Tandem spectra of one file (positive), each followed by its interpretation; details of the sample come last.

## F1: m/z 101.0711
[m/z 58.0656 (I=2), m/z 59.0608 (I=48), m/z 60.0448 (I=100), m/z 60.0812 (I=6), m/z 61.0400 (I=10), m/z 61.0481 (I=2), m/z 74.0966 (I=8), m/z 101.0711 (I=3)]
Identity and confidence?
Ion formula probably C4H9N2O+. RT 408 s.
Assigned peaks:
  101.0711 precursor
  60.0448 C2H6NO+ (loss of C2H3N)
  59.0608 C2H7N2+ (loss of C2H2O)

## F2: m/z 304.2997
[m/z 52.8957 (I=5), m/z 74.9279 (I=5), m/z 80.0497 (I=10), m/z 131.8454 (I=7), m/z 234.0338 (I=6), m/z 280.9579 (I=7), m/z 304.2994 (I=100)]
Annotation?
The ion is C21H38N+. RT 412 s.

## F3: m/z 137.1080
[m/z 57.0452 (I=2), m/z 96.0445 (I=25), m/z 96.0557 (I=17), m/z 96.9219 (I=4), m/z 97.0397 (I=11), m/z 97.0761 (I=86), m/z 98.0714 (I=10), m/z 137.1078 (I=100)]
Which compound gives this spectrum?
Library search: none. Tentative formulas, best first: C8H13N2+ 0.10. By mass alone: 97.0761 C5H9N2+. RT 415 s.

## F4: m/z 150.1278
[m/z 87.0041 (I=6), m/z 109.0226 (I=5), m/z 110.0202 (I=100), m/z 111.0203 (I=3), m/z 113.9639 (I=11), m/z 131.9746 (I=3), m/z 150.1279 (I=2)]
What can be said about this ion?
Ion formula probably C10H16N+. The call may need more than this one scan. Some main peaks are unassigned, so the spectrum may be mixed. RT 416 s.

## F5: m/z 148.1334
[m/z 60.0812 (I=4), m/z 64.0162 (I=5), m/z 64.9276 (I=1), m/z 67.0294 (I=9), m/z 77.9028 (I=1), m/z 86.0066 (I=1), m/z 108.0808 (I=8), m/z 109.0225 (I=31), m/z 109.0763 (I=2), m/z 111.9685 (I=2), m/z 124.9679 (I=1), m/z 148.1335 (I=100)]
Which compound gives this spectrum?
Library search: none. No formula scored well. By mass alone: 60.0812 C3H10N+. RT 416 s.

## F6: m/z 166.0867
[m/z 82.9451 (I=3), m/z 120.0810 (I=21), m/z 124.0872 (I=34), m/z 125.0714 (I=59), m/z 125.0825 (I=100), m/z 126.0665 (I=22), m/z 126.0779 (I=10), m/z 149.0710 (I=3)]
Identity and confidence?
Ion C9H12NO2+, likely [M+H]+ of C9H11NO2; structure open. RT 417 s.

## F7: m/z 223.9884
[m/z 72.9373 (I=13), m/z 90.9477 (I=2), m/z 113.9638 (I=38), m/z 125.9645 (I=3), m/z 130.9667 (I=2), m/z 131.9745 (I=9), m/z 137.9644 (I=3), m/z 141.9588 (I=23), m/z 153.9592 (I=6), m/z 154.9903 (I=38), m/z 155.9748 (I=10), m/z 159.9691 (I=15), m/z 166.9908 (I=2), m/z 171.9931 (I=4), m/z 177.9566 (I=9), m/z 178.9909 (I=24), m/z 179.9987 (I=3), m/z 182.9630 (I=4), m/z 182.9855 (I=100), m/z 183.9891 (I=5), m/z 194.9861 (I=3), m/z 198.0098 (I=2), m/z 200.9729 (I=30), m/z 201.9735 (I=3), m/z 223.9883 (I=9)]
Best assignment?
Likely inorganic or metal-containing ion. RT 417 s.

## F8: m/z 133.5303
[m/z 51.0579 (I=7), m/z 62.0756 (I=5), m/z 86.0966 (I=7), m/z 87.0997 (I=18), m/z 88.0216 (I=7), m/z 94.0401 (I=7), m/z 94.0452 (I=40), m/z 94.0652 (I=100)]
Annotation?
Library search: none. No formula scored well. RT 418 s.

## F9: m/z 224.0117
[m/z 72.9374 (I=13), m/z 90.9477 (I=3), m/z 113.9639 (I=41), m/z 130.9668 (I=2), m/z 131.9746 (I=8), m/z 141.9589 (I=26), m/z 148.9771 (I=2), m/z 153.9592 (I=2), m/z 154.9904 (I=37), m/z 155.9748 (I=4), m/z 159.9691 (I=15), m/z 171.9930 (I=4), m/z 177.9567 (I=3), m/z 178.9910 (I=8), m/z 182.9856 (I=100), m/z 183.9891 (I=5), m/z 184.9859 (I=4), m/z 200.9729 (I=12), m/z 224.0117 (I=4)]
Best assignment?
Likely inorganic or metal-containing ion. RT 418 s.

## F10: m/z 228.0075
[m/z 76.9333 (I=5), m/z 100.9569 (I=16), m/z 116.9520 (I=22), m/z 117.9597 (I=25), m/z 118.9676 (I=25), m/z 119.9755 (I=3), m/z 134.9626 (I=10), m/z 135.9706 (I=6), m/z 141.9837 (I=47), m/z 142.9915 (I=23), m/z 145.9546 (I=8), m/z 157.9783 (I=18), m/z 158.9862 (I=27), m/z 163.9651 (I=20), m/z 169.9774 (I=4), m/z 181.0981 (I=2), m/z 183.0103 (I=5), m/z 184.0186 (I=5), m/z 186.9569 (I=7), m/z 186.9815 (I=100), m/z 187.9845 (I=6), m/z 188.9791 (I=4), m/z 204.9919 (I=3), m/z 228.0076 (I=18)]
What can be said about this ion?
Likely inorganic or metal-containing ion. RT 419 s.

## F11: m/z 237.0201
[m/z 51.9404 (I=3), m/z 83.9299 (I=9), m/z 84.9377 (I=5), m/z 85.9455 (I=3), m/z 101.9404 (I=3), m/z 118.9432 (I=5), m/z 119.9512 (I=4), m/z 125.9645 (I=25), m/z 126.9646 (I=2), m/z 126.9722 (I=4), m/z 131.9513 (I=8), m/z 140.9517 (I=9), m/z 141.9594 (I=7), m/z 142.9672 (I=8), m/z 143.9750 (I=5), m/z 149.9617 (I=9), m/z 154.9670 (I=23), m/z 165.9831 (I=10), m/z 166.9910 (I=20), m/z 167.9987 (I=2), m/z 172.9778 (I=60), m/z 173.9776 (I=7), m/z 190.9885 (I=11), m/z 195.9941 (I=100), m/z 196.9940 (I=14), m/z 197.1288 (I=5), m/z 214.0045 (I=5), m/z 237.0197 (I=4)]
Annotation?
Likely inorganic or metal-containing ion. RT 421 s.

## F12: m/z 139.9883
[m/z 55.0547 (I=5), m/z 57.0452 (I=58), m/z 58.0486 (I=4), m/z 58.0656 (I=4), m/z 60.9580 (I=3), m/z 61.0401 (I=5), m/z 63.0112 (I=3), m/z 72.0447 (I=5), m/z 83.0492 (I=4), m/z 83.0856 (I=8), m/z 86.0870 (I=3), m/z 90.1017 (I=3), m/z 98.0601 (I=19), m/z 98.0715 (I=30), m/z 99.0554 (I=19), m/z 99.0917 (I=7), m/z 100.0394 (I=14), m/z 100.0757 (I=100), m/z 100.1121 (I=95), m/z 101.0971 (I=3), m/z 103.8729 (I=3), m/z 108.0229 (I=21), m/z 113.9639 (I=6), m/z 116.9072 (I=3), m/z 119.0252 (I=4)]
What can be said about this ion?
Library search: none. No formula scored well. RT 422 s.

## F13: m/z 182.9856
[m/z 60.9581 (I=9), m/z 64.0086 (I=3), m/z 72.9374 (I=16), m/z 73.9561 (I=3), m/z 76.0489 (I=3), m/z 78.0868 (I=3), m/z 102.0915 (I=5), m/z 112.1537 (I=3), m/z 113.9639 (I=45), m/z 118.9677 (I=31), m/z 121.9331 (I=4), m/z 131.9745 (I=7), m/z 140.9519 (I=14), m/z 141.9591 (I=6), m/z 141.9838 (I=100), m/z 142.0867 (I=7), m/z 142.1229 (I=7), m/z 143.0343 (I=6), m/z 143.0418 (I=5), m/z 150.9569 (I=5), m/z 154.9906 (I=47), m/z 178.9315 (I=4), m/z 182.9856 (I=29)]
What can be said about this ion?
Likely inorganic or metal-containing ion. RT 427 s.

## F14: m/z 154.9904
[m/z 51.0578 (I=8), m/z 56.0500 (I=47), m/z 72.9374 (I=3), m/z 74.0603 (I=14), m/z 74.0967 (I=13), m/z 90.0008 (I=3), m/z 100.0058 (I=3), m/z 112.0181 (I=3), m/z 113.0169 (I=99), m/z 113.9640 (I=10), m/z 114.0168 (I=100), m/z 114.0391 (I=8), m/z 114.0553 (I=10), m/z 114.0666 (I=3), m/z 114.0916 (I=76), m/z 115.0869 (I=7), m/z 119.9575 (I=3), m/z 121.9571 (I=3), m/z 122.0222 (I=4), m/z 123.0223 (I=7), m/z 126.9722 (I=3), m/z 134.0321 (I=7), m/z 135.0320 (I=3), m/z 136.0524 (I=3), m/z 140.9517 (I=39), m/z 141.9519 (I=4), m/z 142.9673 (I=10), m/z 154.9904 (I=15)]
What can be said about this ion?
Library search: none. No formula scored well. RT 427 s.

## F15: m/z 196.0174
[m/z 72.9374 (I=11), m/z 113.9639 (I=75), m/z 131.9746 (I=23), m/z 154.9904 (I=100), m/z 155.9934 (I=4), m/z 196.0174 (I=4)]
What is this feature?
Likely inorganic or metal-containing ion. RT 428 s.

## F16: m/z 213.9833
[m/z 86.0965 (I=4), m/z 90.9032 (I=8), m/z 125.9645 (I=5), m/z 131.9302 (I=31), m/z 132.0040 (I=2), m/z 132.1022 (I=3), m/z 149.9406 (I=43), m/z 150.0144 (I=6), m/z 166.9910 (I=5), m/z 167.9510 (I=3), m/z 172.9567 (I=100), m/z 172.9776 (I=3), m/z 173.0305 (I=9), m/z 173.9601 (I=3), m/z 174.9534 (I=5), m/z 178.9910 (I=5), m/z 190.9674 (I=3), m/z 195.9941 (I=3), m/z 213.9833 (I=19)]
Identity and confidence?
Likely inorganic or metal-containing ion. RT 428 s.

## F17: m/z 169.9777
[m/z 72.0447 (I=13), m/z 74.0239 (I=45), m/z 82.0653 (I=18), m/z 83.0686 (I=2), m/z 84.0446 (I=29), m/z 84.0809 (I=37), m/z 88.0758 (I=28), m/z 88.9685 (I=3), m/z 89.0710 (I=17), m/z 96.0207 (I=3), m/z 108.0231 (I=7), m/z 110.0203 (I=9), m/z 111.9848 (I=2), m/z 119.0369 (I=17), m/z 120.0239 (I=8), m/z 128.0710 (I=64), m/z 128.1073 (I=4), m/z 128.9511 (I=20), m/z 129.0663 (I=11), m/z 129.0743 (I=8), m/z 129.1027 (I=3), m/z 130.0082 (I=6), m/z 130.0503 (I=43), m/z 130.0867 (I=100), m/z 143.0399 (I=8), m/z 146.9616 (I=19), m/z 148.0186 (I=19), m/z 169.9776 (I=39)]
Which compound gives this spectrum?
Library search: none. No formula scored well. RT 431 s.

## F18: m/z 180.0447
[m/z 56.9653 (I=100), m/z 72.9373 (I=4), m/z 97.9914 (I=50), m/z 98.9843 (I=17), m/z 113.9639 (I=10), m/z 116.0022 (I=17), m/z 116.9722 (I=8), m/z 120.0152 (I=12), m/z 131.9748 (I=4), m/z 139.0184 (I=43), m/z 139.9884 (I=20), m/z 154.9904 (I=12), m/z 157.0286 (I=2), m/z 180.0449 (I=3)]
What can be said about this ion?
Likely calcium adduct ion: CaC6H10N3O+. A better scan would help confirm this. RT 432 s.

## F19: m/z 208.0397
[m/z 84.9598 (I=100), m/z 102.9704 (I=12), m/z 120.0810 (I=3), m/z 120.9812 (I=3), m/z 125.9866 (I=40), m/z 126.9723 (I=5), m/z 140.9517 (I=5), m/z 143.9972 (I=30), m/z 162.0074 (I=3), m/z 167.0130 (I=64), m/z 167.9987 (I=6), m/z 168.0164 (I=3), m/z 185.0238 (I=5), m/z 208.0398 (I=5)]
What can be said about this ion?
Likely calcium adduct ion: CaC7H10N3O2+. RT 432 s.

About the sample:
Organism: Staphylococcus aureus
Mass spectrometer: Q Exactive
Preparation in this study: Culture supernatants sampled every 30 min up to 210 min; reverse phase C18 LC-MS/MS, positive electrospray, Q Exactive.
Study design: Exometabolomics of Staphylococcus aureus USA300 grown in two media, RPMI with 10% LB and cation-adjusted Mueller-Hinton broth, sampled over a time course.
This injection: method: C18 reverse phase, positive mode, Q Exactive; time: 180 min; material: culture supernatant; medium: cation-adjusted Mueller-Hinton broth
Dataset: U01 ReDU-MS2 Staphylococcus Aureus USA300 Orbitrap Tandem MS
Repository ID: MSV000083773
